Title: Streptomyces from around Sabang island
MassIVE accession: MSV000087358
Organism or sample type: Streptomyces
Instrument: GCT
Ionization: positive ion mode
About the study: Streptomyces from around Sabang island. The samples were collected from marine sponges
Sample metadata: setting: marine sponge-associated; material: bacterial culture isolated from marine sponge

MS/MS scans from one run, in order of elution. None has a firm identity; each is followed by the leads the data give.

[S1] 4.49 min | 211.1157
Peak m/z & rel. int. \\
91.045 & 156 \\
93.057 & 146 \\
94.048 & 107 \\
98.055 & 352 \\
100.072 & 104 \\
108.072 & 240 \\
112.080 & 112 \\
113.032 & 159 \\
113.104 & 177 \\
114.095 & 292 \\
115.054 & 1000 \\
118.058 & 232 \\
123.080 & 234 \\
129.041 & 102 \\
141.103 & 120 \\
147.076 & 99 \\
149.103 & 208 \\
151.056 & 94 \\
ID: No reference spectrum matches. No confident formula.

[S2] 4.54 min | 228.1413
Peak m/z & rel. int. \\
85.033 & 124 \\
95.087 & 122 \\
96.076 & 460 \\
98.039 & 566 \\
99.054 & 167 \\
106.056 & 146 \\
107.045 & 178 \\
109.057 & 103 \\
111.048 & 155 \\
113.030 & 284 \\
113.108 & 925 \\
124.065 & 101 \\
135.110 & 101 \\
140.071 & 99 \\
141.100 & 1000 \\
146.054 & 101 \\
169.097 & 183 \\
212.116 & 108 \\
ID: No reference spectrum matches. No confident formula.

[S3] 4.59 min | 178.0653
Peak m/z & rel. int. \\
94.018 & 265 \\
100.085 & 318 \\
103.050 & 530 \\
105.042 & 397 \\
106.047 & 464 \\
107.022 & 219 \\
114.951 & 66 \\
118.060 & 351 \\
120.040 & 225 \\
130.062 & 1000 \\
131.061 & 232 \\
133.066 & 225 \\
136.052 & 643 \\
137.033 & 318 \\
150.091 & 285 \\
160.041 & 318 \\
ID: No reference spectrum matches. No confident formula. Mass differences fit CH4S to 130.062. Fragments with one fitting formula: 103.050 C3H7N2O2+.

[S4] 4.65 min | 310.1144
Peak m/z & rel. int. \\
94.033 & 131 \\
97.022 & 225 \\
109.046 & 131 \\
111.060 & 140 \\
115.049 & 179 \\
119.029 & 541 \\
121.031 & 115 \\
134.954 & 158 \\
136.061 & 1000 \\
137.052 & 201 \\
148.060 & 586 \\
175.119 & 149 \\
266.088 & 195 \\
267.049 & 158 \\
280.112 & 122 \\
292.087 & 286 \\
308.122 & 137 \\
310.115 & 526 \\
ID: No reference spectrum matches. No confident formula. Mass differences fit C6H10O5 to 148.060. Fragments with one fitting formula: 115.049 C4H7N2O2+.

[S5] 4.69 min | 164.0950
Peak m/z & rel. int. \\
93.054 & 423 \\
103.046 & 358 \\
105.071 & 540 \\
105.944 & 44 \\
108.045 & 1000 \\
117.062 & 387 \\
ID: Ion formula probably C7H10N5+. May be an in-source fragment. Much of the strong signal is not assigned to this ion.

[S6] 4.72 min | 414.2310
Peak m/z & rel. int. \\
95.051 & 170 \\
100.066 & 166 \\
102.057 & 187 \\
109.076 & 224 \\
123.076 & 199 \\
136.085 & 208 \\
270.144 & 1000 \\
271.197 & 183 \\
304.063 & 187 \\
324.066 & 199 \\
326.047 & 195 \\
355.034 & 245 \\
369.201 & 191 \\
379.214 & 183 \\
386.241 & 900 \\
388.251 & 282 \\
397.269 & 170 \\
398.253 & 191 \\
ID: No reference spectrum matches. No confident formula. Fragments with one fitting formula: 109.076 C6H9N2+, 95.051 C6H7O+.

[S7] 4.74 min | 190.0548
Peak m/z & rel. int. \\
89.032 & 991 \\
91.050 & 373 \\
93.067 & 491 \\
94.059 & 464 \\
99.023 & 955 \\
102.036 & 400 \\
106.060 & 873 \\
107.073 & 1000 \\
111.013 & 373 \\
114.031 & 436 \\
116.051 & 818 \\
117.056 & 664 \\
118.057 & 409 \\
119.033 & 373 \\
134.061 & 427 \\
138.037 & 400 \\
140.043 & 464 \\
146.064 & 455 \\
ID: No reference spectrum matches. No confident formula. Mass differences fit CO2 to 146.064. Fragments with one fitting formula: 117.056 C5H9O3+.

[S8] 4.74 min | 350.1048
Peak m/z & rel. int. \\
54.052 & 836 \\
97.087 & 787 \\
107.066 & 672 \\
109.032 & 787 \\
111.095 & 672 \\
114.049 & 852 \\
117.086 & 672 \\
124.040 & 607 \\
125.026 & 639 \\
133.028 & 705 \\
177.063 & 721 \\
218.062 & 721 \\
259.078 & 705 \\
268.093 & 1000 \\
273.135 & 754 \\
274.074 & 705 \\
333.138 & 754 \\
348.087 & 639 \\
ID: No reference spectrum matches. No confident formula. Mass differences fit C5H8O4 to 218.062. Fragments with one fitting formula: 124.040 C6H6NO2+.

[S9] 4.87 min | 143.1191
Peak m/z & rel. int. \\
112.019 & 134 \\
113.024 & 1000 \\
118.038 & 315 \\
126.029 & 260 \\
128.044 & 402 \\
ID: Ion formula probably C7H15N2O+. Much of the strong signal is not assigned to this ion.

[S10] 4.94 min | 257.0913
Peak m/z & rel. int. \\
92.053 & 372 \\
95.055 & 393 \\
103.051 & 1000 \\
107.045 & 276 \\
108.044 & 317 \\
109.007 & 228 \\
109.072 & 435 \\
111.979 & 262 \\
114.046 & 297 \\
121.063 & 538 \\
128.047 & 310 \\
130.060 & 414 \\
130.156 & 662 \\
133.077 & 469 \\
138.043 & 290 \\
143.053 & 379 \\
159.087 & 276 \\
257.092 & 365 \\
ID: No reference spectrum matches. No confident formula. Mass differences fit C5H7NO3 to 128.047.

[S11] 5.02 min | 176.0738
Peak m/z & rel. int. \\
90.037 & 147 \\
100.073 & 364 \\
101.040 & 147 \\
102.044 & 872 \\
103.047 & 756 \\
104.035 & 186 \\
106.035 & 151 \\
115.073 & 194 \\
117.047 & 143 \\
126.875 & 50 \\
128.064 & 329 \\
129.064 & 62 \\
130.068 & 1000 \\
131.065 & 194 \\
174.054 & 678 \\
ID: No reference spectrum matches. No confident formula. Mass differences fit CH2O2 to 130.068.

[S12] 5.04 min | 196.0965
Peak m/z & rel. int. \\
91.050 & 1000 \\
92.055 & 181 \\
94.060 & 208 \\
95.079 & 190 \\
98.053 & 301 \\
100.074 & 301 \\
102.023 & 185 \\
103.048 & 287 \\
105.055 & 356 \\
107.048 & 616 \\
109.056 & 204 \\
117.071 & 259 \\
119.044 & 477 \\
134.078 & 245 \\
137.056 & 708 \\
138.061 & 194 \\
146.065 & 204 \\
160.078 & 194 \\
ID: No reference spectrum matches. No confident formula. Fragments with one fitting formula: 117.071 C9H9+, 105.055 C4H9O3+.

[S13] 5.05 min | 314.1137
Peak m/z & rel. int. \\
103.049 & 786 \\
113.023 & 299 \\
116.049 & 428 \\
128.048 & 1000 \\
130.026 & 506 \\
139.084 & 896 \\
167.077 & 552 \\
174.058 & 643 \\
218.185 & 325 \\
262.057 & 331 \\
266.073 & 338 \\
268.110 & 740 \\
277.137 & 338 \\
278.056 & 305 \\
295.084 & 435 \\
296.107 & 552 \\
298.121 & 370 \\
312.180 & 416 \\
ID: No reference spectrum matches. No confident formula. Fragments with one fitting formula: 113.023 C5H5O3+, 103.049 C3H7N2O2+.

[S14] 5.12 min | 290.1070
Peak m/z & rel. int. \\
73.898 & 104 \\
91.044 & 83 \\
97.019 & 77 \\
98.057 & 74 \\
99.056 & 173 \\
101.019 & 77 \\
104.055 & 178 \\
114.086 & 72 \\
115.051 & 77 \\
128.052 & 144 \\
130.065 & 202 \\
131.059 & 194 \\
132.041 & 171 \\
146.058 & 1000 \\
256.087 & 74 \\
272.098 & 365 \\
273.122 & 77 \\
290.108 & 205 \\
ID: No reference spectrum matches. No confident formula. Mass differences fit C6H10O5 to 128.052. Fragments with one fitting formula: 99.056 C4H7N2O+.

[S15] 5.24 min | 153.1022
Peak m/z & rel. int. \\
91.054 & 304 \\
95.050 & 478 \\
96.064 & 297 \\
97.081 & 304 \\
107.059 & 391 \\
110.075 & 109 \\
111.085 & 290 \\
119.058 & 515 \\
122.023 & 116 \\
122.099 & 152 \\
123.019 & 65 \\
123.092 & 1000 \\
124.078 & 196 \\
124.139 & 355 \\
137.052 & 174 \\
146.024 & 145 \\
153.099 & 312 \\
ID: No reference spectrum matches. No confident formula. Mass differences fit CH2O to 123.092, C2H6O to 107.059. Fragments with one fitting formula: 123.092 C7H11N2+, 95.050 C6H7O+.
